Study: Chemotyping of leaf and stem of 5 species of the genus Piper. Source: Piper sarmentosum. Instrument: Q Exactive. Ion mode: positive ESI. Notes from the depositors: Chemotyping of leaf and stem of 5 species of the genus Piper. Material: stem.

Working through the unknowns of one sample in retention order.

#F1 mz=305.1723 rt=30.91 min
strong (>30%): 57.0707 [C4H9+] 116.0532 [C5H10NS+ (loss of C9H19NOS)] 156.1384 [C9H18NO+ (loss of C5H11NS2)] 172.1156 [C9H18NS+ (loss of C5H11NOS)]
medium (5-30%): 59.9910 [CH2NS+] 88.0222 [C3H6NS+] 89.0602 90.9772 100.0762 [C5H10NO+]
weak (<5%): 71.0859 72.0450 [C3H6NO+] 151.0964 176.0197 181.1534 232.0823 253.8815
Identity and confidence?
Ion C14H29N2OS2+, likely [M+H]+ of C14H28N2OS2; structure open.

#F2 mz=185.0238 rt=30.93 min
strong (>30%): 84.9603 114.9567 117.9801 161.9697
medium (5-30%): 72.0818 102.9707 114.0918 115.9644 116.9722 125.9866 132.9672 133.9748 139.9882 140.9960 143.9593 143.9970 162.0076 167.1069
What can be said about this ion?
Likely inorganic or metal-containing ion.

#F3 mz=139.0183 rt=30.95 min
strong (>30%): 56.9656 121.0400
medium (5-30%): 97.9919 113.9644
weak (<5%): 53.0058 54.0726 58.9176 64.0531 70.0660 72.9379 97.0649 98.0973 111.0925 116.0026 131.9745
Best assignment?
Likely calcium adduct ion: CaC4H7N2O+.

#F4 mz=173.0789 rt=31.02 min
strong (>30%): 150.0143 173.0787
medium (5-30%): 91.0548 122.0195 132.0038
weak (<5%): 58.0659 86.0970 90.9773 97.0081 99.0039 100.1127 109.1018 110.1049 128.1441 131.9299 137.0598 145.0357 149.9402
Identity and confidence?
Composition C6H14NaO4+; not identified further. This ion alone may not settle the call.

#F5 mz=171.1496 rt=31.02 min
strong (>30%): 89.0716 [C3H9N2O+ (loss of C6H10)] 171.1495 [C9H19N2O+ precursor]
medium (5-30%): 72.0452 [C3H6NO+ (loss of C6H13N)] 83.0862 [C6H11+ (loss of C3H8N2O)] 88.9532
weak (<5%): 55.0551 72.0816 [C4H10N+ (loss of C5H9NO)] 106.9639 107.0863 120.0243 124.9745 126.1282 129.9796 130.0506 130.1592 147.9902 148.0187 153.0912
What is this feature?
[M+H]+ of C9H18N2O; best candidate, uncertain: 3-Cyclohexyl-1,1-dimethylurea, CN(C)C(=O)NC1CCCCC1.
Structure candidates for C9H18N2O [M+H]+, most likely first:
- 3-Cyclohexyl-1,1-dimethylurea, CN(C)C(=O)NC1CCCCC1 (0.55)
- none of these (0.45)

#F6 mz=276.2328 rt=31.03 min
strong (>30%): 276.2324 [C18H30NO+ precursor]
medium (5-30%): 57.0707 [C4H9+] 67.0551 [C5H7+] 68.0628 152.9473 167.1306
weak (<5%): 79.0549 [C6H7+ (loss of C12H23NO)] 81.0705 [C6H9+ (loss of C12H21NO)] 93.0704 [C7H9+ (loss of C11H21NO)] 95.0861 [C7H11+ (loss of C11H19NO)] 107.0859 [C8H11+ (loss of C10H19NO)] 121.1014 [C9H13+ (loss of C9H17NO)] 135.1173 [C10H15+ (loss of C8H15NO)] 159.0442 160.0473 166.1233 [C10H16NO+ (loss of C8H14)] 170.9578 194.1539 [C12H20NO+ (loss of C6H10)]
What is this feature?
Ion C18H30NO+, likely [M+H]+ of C18H29NO; structure open.

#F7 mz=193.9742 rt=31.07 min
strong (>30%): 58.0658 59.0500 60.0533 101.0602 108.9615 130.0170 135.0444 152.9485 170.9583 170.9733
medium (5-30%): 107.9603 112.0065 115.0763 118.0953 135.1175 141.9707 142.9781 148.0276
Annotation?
Formula: undetermined. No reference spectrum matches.

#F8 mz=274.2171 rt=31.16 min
strong (>30%): 98.0606 [C5H8NO+ (loss of C13H20)] 165.1150 [C10H15NO+•] 274.2168 [C18H28NO+ precursor]
medium (5-30%): 164.1072 [C10H14NO+ (loss of C8H14)]
weak (<5%): 55.0550 67.0548 70.0659 [C4H8N+] 71.0736 72.0815 [C4H10N+] 109.1017 124.0760 [C7H10NO+ (loss of C11H18)] 136.0760 136.1124 137.0836 150.0914 [C9H12NO+ (loss of C9H16)] 175.1484 187.1119 233.1169
What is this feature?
Tentatively the lipid FA 14:4 amide of pyrrolidine (C18H27NO, [M+H]+).
